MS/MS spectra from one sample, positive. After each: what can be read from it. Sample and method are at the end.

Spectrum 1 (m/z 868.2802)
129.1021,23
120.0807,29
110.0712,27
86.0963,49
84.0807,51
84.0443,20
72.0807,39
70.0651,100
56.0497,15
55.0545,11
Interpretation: By mass alone: 110.0712 C5H8N3+, 86.0963 C5H12N+, 84.0807 C5H10N+, 84.0443 C4H6NO+, 72.0807 C4H10N+, 70.0651 C4H8N+, 56.0497 C3H6N+, 55.0545 C4H7+. Possible markers: 110.0712 (histidine immonium), 86.0963 (leucine or isoleucine immonium), 84.0807 (lysine or pipecolate immonium). Elutes at 5.1 min.

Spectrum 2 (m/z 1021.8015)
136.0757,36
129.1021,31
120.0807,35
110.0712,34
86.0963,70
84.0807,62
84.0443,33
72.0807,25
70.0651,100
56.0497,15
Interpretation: By mass alone: 110.0712 C5H8N3+, 86.0963 C5H12N+, 84.0807 C5H10N+, 84.0443 C4H6NO+, 72.0807 C4H10N+, 70.0651 C4H8N+, 56.0497 C3H6N+. Possible markers: 110.0712 (histidine immonium), 86.0963 (leucine or isoleucine immonium), 84.0807 (lysine or pipecolate immonium). Elutes at 5.1 min.

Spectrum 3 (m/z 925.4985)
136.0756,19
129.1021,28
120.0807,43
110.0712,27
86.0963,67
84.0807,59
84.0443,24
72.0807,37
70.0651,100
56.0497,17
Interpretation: By mass alone: 110.0712 C5H8N3+, 86.0963 C5H12N+, 84.0807 C5H10N+, 84.0443 C4H6NO+, 72.0807 C4H10N+, 70.0651 C4H8N+, 56.0497 C3H6N+. Possible markers: 110.0712 (histidine immonium), 86.0963 (leucine or isoleucine immonium), 84.0807 (lysine or pipecolate immonium). Elutes at 5.1 min.

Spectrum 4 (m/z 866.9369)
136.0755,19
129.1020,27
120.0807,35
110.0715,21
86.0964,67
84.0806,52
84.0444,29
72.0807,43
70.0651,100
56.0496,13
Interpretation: By mass alone: 110.0715 C5H8N3+, 86.0964 C5H12N+, 84.0806 C5H10N+, 84.0444 C4H6NO+, 72.0807 C4H10N+, 70.0651 C4H8N+, 56.0496 C3H6N+. Possible markers: 110.0715 (histidine immonium), 86.0964 (leucine or isoleucine immonium), 84.0806 (lysine or pipecolate immonium). Elutes at 5.1 min.

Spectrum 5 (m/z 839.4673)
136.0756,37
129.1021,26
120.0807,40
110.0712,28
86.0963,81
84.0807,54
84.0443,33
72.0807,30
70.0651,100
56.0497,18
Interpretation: By mass alone: 110.0712 C5H8N3+, 86.0963 C5H12N+, 84.0807 C5H10N+, 84.0443 C4H6NO+, 72.0807 C4H10N+, 70.0651 C4H8N+, 56.0497 C3H6N+. Possible markers: 110.0712 (histidine immonium), 86.0963 (leucine or isoleucine immonium), 84.0807 (lysine or pipecolate immonium). Elutes at 5.2 min.

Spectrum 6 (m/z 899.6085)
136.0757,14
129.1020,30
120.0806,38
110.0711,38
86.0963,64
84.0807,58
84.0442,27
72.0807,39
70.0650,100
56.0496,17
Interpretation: Best ion formula, uncertain: C48H84N4NaO10+. This ion alone may not settle the call. Elutes at 5.2 min.
Fragment ions: 56.0496 = C3H6N+ | 70.0650 = C4H8N+ | 72.0807 = C4H10N+ | 84.0442 = C4H6NO+ | 84.0807 = C5H10N+ | 86.0963 = C5H12N+ | 110.0711 = C5H8N3+

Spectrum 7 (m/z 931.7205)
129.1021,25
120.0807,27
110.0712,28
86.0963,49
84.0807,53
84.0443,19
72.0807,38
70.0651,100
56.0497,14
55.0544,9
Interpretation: By mass alone: 110.0712 C5H8N3+, 86.0963 C5H12N+, 84.0807 C5H10N+, 84.0443 C4H6NO+, 72.0807 C4H10N+, 70.0651 C4H8N+, 56.0497 C3H6N+, 55.0544 C4H7+. Possible markers: 110.0712 (histidine immonium), 86.0963 (leucine or isoleucine immonium), 84.0807 (lysine or pipecolate immonium). Elutes at 5.2 min.

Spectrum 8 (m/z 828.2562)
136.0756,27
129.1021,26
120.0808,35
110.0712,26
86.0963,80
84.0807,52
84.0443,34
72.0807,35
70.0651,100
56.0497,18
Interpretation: By mass alone: 110.0712 C5H8N3+, 86.0963 C5H12N+, 84.0807 C5H10N+, 84.0443 C4H6NO+, 72.0807 C4H10N+, 70.0651 C4H8N+, 56.0497 C3H6N+. Possible markers: 110.0712 (histidine immonium), 86.0963 (leucine or isoleucine immonium), 84.0807 (lysine or pipecolate immonium). Elutes at 5.2 min.

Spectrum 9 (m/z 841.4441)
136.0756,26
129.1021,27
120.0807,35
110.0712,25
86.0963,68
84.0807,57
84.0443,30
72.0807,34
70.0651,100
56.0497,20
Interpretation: By mass alone: 110.0712 C5H8N3+, 86.0963 C5H12N+, 84.0807 C5H10N+, 84.0443 C4H6NO+, 72.0807 C4H10N+, 70.0651 C4H8N+, 56.0497 C3H6N+. Possible markers: 110.0712 (histidine immonium), 86.0963 (leucine or isoleucine immonium), 84.0807 (lysine or pipecolate immonium). Elutes at 5.2 min.

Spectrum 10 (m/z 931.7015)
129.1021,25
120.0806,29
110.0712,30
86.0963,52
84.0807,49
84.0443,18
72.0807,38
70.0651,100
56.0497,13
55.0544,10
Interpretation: By mass alone: 110.0712 C5H8N3+, 86.0963 C5H12N+, 84.0807 C5H10N+, 84.0443 C4H6NO+, 72.0807 C4H10N+, 70.0651 C4H8N+, 56.0497 C3H6N+, 55.0544 C4H7+. Possible markers: 110.0712 (histidine immonium), 86.0963 (leucine or isoleucine immonium), 84.0807 (lysine or pipecolate immonium). Elutes at 5.2 min.

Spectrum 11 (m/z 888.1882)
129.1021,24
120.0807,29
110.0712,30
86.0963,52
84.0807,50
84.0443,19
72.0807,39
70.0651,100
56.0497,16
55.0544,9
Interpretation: By mass alone: 110.0712 C5H8N3+, 86.0963 C5H12N+, 84.0807 C5H10N+, 84.0443 C4H6NO+, 72.0807 C4H10N+, 70.0651 C4H8N+, 56.0497 C3H6N+, 55.0544 C4H7+. Possible markers: 110.0712 (histidine immonium), 86.0963 (leucine or isoleucine immonium), 84.0807 (lysine or pipecolate immonium). Elutes at 5.2 min.

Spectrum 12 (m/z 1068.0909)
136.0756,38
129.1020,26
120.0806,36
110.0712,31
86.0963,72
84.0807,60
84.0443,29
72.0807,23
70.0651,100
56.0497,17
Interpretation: By mass alone: 110.0712 C5H8N3+, 86.0963 C5H12N+, 84.0807 C5H10N+, 84.0443 C4H6NO+, 72.0807 C4H10N+, 70.0651 C4H8N+, 56.0497 C3H6N+. Possible markers: 110.0712 (histidine immonium), 86.0963 (leucine or isoleucine immonium), 84.0807 (lysine or pipecolate immonium). Elutes at 5.2 min.

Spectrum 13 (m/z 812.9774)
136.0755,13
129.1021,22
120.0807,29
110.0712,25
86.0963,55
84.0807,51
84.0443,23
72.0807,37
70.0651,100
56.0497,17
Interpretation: By mass alone: 110.0712 C5H8N3+, 86.0963 C5H12N+, 84.0807 C5H10N+, 84.0443 C4H6NO+, 72.0807 C4H10N+, 70.0651 C4H8N+, 56.0497 C3H6N+. Possible markers: 110.0712 (histidine immonium), 86.0963 (leucine or isoleucine immonium), 84.0807 (lysine or pipecolate immonium). Elutes at 5.2 min.

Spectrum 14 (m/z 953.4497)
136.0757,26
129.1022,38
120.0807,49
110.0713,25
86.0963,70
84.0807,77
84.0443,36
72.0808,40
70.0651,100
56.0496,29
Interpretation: By mass alone: 110.0713 C5H8N3+, 86.0963 C5H12N+, 84.0807 C5H10N+, 84.0443 C4H6NO+, 72.0808 C4H10N+, 70.0651 C4H8N+, 56.0496 C3H6N+. Possible markers: 110.0713 (histidine immonium), 86.0963 (leucine or isoleucine immonium), 84.0807 (lysine or pipecolate immonium). Elutes at 5.2 min.

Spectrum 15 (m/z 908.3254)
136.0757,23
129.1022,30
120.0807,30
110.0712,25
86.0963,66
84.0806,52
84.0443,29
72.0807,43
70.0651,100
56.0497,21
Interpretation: By mass alone: 110.0712 C5H8N3+, 86.0963 C5H12N+, 84.0806 C5H10N+, 84.0443 C4H6NO+, 72.0807 C4H10N+, 70.0651 C4H8N+, 56.0497 C3H6N+. Possible markers: 110.0712 (histidine immonium), 86.0963 (leucine or isoleucine immonium), 84.0806 (lysine or pipecolate immonium). Elutes at 5.2 min.

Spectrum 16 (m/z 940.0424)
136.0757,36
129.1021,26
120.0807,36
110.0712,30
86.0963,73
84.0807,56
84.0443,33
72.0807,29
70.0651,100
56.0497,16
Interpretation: By mass alone: 110.0712 C5H8N3+, 86.0963 C5H12N+, 84.0807 C5H10N+, 84.0443 C4H6NO+, 72.0807 C4H10N+, 70.0651 C4H8N+, 56.0497 C3H6N+. Possible markers: 110.0712 (histidine immonium), 86.0963 (leucine or isoleucine immonium), 84.0807 (lysine or pipecolate immonium). Elutes at 5.2 min.

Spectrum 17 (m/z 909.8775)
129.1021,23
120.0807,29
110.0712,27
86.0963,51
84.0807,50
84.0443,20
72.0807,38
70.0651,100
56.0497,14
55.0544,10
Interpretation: By mass alone: 110.0712 C5H8N3+, 86.0963 C5H12N+, 84.0807 C5H10N+, 84.0443 C4H6NO+, 72.0807 C4H10N+, 70.0651 C4H8N+, 56.0497 C3H6N+, 55.0544 C4H7+. Possible markers: 110.0712 (histidine immonium), 86.0963 (leucine or isoleucine immonium), 84.0807 (lysine or pipecolate immonium). Elutes at 5.2 min.

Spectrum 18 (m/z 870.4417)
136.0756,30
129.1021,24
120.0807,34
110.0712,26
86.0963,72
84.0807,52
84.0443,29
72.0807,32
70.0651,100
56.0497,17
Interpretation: By mass alone: 110.0712 C5H8N3+, 86.0963 C5H12N+, 84.0807 C5H10N+, 84.0443 C4H6NO+, 72.0807 C4H10N+, 70.0651 C4H8N+, 56.0497 C3H6N+. Possible markers: 110.0712 (histidine immonium), 86.0963 (leucine or isoleucine immonium), 84.0807 (lysine or pipecolate immonium). Elutes at 5.2 min.

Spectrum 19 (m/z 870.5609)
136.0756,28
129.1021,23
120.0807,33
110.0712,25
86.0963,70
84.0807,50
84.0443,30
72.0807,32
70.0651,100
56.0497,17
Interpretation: By mass alone: 110.0712 C5H8N3+, 86.0963 C5H12N+, 84.0807 C5H10N+, 84.0443 C4H6NO+, 72.0807 C4H10N+, 70.0651 C4H8N+, 56.0497 C3H6N+. Possible markers: 110.0712 (histidine immonium), 86.0963 (leucine or isoleucine immonium), 84.0807 (lysine or pipecolate immonium). Elutes at 5.2 min.

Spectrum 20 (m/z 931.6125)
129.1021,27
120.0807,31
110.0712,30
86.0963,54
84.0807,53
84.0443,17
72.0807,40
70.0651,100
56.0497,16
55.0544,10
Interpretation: By mass alone: 110.0712 C5H8N3+, 86.0963 C5H12N+, 84.0807 C5H10N+, 84.0443 C4H6NO+, 72.0807 C4H10N+, 70.0651 C4H8N+, 56.0497 C3H6N+, 55.0544 C4H7+. Possible markers: 110.0712 (histidine immonium), 86.0963 (leucine or isoleucine immonium), 84.0807 (lysine or pipecolate immonium). Elutes at 5.2 min.

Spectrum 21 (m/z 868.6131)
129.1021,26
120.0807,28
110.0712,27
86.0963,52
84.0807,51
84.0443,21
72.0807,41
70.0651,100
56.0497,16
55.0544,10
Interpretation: By mass alone: 110.0712 C5H8N3+, 86.0963 C5H12N+, 84.0807 C5H10N+, 84.0443 C4H6NO+, 72.0807 C4H10N+, 70.0651 C4H8N+, 56.0497 C3H6N+, 55.0544 C4H7+. Possible markers: 110.0712 (histidine immonium), 86.0963 (leucine or isoleucine immonium), 84.0807 (lysine or pipecolate immonium). Elutes at 5.2 min.

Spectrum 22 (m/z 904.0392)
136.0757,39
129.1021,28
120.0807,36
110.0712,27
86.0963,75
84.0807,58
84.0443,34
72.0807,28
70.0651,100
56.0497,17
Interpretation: By mass alone: 110.0712 C5H8N3+, 86.0963 C5H12N+, 84.0807 C5H10N+, 84.0443 C4H6NO+, 72.0807 C4H10N+, 70.0651 C4H8N+, 56.0497 C3H6N+. Possible markers: 110.0712 (histidine immonium), 86.0963 (leucine or isoleucine immonium), 84.0807 (lysine or pipecolate immonium). Elutes at 5.2 min.

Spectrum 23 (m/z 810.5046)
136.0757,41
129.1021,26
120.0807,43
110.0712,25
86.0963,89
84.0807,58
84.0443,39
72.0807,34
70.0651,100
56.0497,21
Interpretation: By mass alone: 110.0712 C5H8N3+, 86.0963 C5H12N+, 84.0807 C5H10N+, 84.0443 C4H6NO+, 72.0807 C4H10N+, 70.0651 C4H8N+, 56.0497 C3H6N+. Possible markers: 110.0712 (histidine immonium), 86.0963 (leucine or isoleucine immonium), 84.0807 (lysine or pipecolate immonium). Elutes at 5.2 min.

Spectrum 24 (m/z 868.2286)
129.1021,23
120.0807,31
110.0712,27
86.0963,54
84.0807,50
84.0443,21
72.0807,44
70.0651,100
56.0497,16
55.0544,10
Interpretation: By mass alone: 110.0712 C5H8N3+, 86.0963 C5H12N+, 84.0807 C5H10N+, 84.0443 C4H6NO+, 72.0807 C4H10N+, 70.0651 C4H8N+, 56.0497 C3H6N+, 55.0544 C4H7+. Possible markers: 110.0712 (histidine immonium), 86.0963 (leucine or isoleucine immonium), 84.0807 (lysine or pipecolate immonium). Elutes at 5.2 min.

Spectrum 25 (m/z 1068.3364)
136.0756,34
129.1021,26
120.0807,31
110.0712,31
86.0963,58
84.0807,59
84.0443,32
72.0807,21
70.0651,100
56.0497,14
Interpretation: By mass alone: 110.0712 C5H8N3+, 86.0963 C5H12N+, 84.0807 C5H10N+, 84.0443 C4H6NO+, 72.0807 C4H10N+, 70.0651 C4H8N+, 56.0497 C3H6N+. Possible markers: 110.0712 (histidine immonium), 86.0963 (leucine or isoleucine immonium), 84.0807 (lysine or pipecolate immonium). Elutes at 5.2 min.

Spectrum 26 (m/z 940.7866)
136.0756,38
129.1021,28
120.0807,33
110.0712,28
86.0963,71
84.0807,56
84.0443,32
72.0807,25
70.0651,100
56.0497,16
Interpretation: By mass alone: 110.0712 C5H8N3+, 86.0963 C5H12N+, 84.0807 C5H10N+, 84.0443 C4H6NO+, 72.0807 C4H10N+, 70.0651 C4H8N+, 56.0497 C3H6N+. Possible markers: 110.0712 (histidine immonium), 86.0963 (leucine or isoleucine immonium), 84.0807 (lysine or pipecolate immonium). Elutes at 5.2 min.

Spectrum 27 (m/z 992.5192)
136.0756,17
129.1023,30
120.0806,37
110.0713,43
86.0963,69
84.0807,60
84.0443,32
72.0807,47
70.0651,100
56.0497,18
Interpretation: By mass alone: 110.0713 C5H8N3+, 86.0963 C5H12N+, 84.0807 C5H10N+, 84.0443 C4H6NO+, 72.0807 C4H10N+, 70.0651 C4H8N+, 56.0497 C3H6N+. Possible markers: 110.0713 (histidine immonium), 86.0963 (leucine or isoleucine immonium), 84.0807 (lysine or pipecolate immonium). Elutes at 5.2 min.

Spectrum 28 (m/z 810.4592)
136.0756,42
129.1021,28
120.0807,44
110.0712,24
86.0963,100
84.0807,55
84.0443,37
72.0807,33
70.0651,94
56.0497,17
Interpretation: By mass alone: 110.0712 C5H8N3+, 86.0963 C5H12N+, 84.0807 C5H10N+, 84.0443 C4H6NO+, 72.0807 C4H10N+, 70.0651 C4H8N+, 56.0497 C3H6N+. Possible markers: 110.0712 (histidine immonium), 86.0963 (leucine or isoleucine immonium), 84.0807 (lysine or pipecolate immonium). Elutes at 5.3 min.

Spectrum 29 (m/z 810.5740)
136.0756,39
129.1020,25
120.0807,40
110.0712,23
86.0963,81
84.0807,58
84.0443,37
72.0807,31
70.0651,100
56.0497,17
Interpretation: By mass alone: 110.0712 C5H8N3+, 86.0963 C5H12N+, 84.0807 C5H10N+, 84.0443 C4H6NO+, 72.0807 C4H10N+, 70.0651 C4H8N+, 56.0497 C3H6N+. Possible markers: 110.0712 (histidine immonium), 86.0963 (leucine or isoleucine immonium), 84.0807 (lysine or pipecolate immonium). Elutes at 5.3 min.

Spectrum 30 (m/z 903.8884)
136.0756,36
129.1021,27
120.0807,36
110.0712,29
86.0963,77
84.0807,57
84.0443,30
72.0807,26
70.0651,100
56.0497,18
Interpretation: By mass alone: 110.0712 C5H8N3+, 86.0963 C5H12N+, 84.0807 C5H10N+, 84.0443 C4H6NO+, 72.0807 C4H10N+, 70.0651 C4H8N+, 56.0497 C3H6N+. Possible markers: 110.0712 (histidine immonium), 86.0963 (leucine or isoleucine immonium), 84.0807 (lysine or pipecolate immonium). Elutes at 5.3 min.

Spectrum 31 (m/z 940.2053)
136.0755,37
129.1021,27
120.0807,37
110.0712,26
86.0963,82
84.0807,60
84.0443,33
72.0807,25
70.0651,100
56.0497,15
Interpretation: By mass alone: 110.0712 C5H8N3+, 86.0963 C5H12N+, 84.0807 C5H10N+, 84.0443 C4H6NO+, 72.0807 C4H10N+, 70.0651 C4H8N+, 56.0497 C3H6N+. Possible markers: 110.0712 (histidine immonium), 86.0963 (leucine or isoleucine immonium), 84.0807 (lysine or pipecolate immonium). Elutes at 5.3 min.

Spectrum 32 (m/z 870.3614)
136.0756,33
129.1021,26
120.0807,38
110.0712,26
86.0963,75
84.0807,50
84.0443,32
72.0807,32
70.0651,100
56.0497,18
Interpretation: By mass alone: 110.0712 C5H8N3+, 86.0963 C5H12N+, 84.0807 C5H10N+, 84.0443 C4H6NO+, 72.0807 C4H10N+, 70.0651 C4H8N+, 56.0497 C3H6N+. Possible markers: 110.0712 (histidine immonium), 86.0963 (leucine or isoleucine immonium), 84.0807 (lysine or pipecolate immonium). Elutes at 5.3 min.

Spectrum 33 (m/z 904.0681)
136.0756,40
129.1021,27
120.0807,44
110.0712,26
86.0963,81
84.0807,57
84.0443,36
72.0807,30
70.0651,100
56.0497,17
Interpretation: By mass alone: 110.0712 C5H8N3+, 86.0963 C5H12N+, 84.0807 C5H10N+, 84.0443 C4H6NO+, 72.0807 C4H10N+, 70.0651 C4H8N+, 56.0497 C3H6N+. Possible markers: 110.0712 (histidine immonium), 86.0963 (leucine or isoleucine immonium), 84.0807 (lysine or pipecolate immonium). Elutes at 5.3 min.

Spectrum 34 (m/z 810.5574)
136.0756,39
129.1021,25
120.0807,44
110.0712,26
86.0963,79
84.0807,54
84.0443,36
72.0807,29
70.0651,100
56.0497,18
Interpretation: By mass alone: 110.0712 C5H8N3+, 86.0963 C5H12N+, 84.0807 C5H10N+, 84.0443 C4H6NO+, 72.0807 C4H10N+, 70.0651 C4H8N+, 56.0497 C3H6N+. Possible markers: 110.0712 (histidine immonium), 86.0963 (leucine or isoleucine immonium), 84.0807 (lysine or pipecolate immonium). Elutes at 5.3 min.

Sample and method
Sample origin: Mus musculus
Acquired on: Q Exactive
Material: liver
Genotype: wild type
Extract: 70% methanol
Project: BAAT knockout mouse metabolome
Keywords: Mouse, bile acid, BAAT
MassIVE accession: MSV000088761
